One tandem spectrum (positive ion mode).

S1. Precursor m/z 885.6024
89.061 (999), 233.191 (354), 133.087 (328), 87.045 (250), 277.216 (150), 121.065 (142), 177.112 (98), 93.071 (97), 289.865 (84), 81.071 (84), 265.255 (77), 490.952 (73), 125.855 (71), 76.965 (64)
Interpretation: Likely formula C44H82O16 ([M+NH4]+, ion C44H86NO16+). What was isolated is the M+1 isotope of that ion. Estimated probability 0.77. RT = 10.6 min

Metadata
Organism: Homo sapiens
Acquired on: Q Exactive
Sample metadata: material: cultured cells
Data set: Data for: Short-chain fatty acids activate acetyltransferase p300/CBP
